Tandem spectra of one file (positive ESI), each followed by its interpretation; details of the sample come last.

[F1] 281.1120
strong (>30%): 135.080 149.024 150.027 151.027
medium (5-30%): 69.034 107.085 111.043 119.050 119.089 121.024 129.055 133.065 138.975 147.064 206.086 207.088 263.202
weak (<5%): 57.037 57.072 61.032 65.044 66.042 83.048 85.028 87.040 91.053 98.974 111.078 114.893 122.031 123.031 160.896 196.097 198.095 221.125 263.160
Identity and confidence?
Fragments with one fitting formula: 129.055 C6H9O3+, 107.085 C8H11+. Formula: undetermined. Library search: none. Observed at 31 s.

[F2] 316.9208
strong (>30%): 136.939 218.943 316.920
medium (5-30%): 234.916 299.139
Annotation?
Probably not a sample metabolite as such: salt cluster ion, C4H9O8PNaK2+. Estimated probability 0.97. Observed at 29 s.

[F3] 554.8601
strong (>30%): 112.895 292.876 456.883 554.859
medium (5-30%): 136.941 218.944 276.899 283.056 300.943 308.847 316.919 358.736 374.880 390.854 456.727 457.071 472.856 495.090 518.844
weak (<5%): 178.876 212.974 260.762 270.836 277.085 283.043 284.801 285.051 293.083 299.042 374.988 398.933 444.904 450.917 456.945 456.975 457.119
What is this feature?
Likely inorganic or metal-containing ion. Estimated probability 0.80. Observed at 27 s.

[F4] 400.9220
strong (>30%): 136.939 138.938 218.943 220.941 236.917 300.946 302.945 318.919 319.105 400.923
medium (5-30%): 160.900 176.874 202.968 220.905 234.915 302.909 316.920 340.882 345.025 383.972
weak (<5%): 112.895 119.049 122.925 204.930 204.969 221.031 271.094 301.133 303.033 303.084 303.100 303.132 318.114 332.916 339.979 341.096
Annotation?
Likely inorganic or metal-containing ion. Estimated probability 0.80. Observed at 27 s.

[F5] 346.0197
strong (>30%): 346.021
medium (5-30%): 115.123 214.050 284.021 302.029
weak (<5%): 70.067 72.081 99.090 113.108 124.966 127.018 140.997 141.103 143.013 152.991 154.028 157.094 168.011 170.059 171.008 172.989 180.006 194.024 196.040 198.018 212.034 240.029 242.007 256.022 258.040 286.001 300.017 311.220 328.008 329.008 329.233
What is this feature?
Likely metal adduct ion. Estimated probability 0.65. Observed at 31 s.

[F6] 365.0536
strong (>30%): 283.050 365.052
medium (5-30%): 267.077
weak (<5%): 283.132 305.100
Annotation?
Losses from the precursor: H3PO4 to 267.077. Candidate ion formulas, none certain: C11H20NaO8P2+, score 0.17. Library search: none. Observed at 29 s.

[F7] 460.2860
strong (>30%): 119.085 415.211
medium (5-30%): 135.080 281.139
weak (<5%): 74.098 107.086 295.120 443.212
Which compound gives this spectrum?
Candidate ion formulas, none certain: C30H38NO3+, score 0.63. The first would be C30H37NO3 as [M+H]+. Assuming C30H38NO3+: fragments: 135.080 C9H11O+, 119.085 C9H11+. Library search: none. Observed at 35 s.

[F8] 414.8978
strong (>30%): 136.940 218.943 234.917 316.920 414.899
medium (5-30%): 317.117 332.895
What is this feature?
Likely inorganic or metal-containing ion. Estimated probability 0.80. Observed at 27 s.

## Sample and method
Organism: Homo sapiens
Method: reversed-phase LC-MS positive mode QTOF
Clinical group: diabetic
Neuropathy: present
Material: plasma
Data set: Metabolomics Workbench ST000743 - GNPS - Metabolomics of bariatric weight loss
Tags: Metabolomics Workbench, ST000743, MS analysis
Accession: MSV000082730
